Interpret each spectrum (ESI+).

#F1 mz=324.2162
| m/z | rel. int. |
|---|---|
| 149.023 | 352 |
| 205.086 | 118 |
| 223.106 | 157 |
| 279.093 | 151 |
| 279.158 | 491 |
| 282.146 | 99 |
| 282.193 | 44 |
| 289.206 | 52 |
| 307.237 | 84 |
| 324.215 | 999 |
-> The ion is C18H30NO4+. This scan alone may not settle the call. (p = 0.95). RT = 1.2 min.
Peak formulas, by exact mass: m/z 149.023 C8H5O3+; m/z 279.158 C16H23O4+; m/z 289.206 C18H27NO2+•; m/z 324.215 precursor

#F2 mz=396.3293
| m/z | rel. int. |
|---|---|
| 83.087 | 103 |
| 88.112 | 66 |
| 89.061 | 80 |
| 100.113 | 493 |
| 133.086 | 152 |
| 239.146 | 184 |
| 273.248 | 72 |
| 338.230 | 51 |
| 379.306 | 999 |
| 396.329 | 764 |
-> Tentative composition C20H46NO6+. This scan alone may not settle the call. (p = 0.71). RT = 1.2 min.
Peak formulas, by exact mass: m/z 133.086 C6H13O3+; m/z 379.306 C20H43O6+; m/z 396.329 precursor

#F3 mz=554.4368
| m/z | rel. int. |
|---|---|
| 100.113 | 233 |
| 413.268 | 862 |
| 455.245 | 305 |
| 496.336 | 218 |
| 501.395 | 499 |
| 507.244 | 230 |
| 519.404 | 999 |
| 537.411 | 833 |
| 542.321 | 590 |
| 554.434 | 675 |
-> Neutral losses: NH3 to 537.411. Fragments with one fitting formula: 100.113 C6H14N+. No formula scored well. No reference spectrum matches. RT = 1.2 min

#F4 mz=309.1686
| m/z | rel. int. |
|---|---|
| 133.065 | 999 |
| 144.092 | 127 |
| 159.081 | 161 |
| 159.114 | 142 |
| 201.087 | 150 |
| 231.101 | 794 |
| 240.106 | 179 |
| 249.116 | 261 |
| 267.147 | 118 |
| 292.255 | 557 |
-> Tentative composition C17H25O5+. This scan alone may not settle the call. (p = 0.73). RT = 1.2 min.
Peak formulas, by exact mass: m/z 133.065 C9H9O+; m/z 144.092 C11H12+•; m/z 159.081 C11H11O+; m/z 231.101 C14H15O3+

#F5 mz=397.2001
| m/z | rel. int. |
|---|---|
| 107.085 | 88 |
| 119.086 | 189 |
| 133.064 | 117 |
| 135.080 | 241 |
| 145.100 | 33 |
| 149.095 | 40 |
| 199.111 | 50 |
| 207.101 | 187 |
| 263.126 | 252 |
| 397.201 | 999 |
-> Tentative composition C24H29O5+. (p = 0.58). RT = 1.2 min.
Peak formulas, by exact mass: m/z 107.085 C8H11+; m/z 119.086 C9H11+; m/z 133.064 C9H9O+; m/z 135.080 C9H11O+; m/z 145.100 C11H13+; m/z 199.111 C14H15O+; m/z 207.101 C12H15O3+; m/z 263.126 C15H19O4+; m/z 397.201 precursor
Structure candidates for C24H30O6 [M+H-H2O]+, most likely first: Dimethyldibenzylidene sorbitol, Cc1ccc(C2OC3COC(c4ccc(C)c(C)c4)OC3C(C(O)CO)O2)cc1C (10%); Cc1cc(C)cc(C2OC3COC(c4cc(C)cc(C)c4)OC3C(C(O)CO)O2)c1 (3%); something else (87%)

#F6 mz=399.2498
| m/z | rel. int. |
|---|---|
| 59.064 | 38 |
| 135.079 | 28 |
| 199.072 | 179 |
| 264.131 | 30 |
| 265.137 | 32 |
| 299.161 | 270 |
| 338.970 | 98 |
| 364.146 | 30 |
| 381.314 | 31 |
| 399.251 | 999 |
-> [M+H]+ of C18H39O7P; best candidate, uncertain: Tri(butoxyethyl)phosphate, CCCCOCCOP(=O)(OCCOCCCC)OCCOCCCC. (p = 0.58). RT = 1.2 min.
Peak formulas, by exact mass: m/z 199.072 C6H16O5P+; m/z 299.161 C12H28O6P+; m/z 399.251 precursor
Structure candidates for C18H39O7P [M+H]+, most likely first: Tri(butoxyethyl)phosphate, CCCCOCCOP(=O)(OCCOCCCC)OCCOCCCC (67%); tris[1-(2-methylpropoxy)ethyl] phosphate, CC(C)COC(C)OP(=O)(OC(C)OCC(C)C)OC(C)OCC(C)C (7%); something else (26%)

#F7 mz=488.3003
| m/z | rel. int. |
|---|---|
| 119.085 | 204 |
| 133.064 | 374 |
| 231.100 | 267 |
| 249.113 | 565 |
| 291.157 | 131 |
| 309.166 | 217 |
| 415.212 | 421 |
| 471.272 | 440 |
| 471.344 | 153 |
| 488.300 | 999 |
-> Tentative composition C28H42NO6+. (p = 0.89). RT = 1.2 min.
Peak formulas, by exact mass: m/z 119.085 C9H11+; m/z 133.064 C9H9O+; m/z 249.113 C14H17O4+; m/z 291.157 C17H23O4+; m/z 415.212 C24H31O6+; m/z 471.272 C28H39O6+; m/z 488.300 precursor

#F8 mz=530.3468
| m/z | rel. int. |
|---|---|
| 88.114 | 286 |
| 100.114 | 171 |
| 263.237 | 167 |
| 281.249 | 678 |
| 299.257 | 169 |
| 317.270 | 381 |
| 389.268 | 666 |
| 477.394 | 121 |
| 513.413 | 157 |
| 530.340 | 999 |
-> Ranked ion formulas (unconfirmed): C31H48NO6+, score 0.36. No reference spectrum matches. RT = 1.2 min

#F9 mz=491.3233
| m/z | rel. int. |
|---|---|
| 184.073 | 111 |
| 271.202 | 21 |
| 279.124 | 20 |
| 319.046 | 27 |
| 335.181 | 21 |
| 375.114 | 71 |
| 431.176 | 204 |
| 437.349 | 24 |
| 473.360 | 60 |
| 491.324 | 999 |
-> No formula scored well. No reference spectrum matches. RT = 1.3 min

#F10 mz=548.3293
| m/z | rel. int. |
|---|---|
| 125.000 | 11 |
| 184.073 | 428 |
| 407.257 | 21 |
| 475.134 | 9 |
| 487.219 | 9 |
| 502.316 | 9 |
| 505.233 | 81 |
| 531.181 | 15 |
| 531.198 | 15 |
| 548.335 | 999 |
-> Ion C27H51NO8P+, likely [M+H]+ of C27H50NO8P; structure open. (p = 0.70). RT = 1.3 min.
Peak formulas, by exact mass: m/z 184.073 C5H15NO4P+; m/z 407.257 C20H40O6P+; m/z 548.335 precursor

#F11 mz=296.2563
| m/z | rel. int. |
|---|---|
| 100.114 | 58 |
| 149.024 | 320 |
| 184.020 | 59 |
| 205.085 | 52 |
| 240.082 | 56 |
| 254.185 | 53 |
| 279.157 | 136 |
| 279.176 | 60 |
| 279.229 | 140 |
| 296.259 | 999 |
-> Tentative composition C18H34NO2+. This scan alone may not settle the call. RT = 1.4 min

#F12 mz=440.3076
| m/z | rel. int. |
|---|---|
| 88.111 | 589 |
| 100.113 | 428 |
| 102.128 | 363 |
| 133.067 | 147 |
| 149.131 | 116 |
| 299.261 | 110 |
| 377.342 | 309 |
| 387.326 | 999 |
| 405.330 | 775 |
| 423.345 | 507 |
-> Fragments with one fitting formula: 102.128 C6H16N+, 100.113 C6H14N+, 88.111 C5H14N+. No formula scored well. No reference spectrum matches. RT = 1.5 min

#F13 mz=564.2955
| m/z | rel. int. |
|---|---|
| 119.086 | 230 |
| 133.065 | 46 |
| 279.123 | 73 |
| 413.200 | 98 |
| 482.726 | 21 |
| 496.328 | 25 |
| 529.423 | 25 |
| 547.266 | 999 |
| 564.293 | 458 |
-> Tentative composition C33H42NO7+. (p = 0.57). RT = 1.5 min.
Peak formulas, by exact mass: m/z 119.086 C9H11+; m/z 133.065 C9H9O+; m/z 279.123 C15H19O5+; m/z 547.266 C33H39O7+; m/z 564.293 precursor

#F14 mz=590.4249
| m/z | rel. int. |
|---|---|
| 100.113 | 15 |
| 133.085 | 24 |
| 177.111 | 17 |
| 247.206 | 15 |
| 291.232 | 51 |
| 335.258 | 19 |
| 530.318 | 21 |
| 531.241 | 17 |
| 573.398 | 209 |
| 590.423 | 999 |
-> [M+NH4]+ of C31H56O9; a weak lead is CCCCCCCCCc1ccc(OCCOCCOCCOCCOCCOCCOCCOCCO)cc1 or something close to it. (p = 0.52). RT = 1.5 min.
Peak formulas, by exact mass: m/z 247.206 C17H27O+; m/z 291.232 C19H31O2+; m/z 573.398 C31H57O9+; m/z 590.423 precursor
Structure candidates for C31H56O9 [M+NH4]+, most likely first: CCCCCCCCCc1ccc(OCCOCCOCCOCCOCCOCCOCCOCCO)cc1 (43%); CCCCCCC(C)(C)c1ccc(OCCOCCOCCOCCOCCOCCOCCOCCO)cc1 (11%); CCCCC(CCCC)c1ccc(OCCOCCOCCOCCOCCOCCOCCOCCO)cc1 (4%); CCC(C)CCC(CC)c1ccc(OCCOCCOCCOCCOCCOCCOCCOCCO)cc1 (4%); something else (38%)

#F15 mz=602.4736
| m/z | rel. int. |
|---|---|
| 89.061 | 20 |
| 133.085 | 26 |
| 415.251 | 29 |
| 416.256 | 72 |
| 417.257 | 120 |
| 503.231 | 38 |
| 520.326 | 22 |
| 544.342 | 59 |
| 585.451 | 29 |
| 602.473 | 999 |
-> Tentative composition C30H66NO10+. What was isolated is the M+2 isotope of that ion. RT = 1.5 min

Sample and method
Sample origin: Homo sapiens
Treatment: rest
Material: plasma
Clinical group: healthy control
Method: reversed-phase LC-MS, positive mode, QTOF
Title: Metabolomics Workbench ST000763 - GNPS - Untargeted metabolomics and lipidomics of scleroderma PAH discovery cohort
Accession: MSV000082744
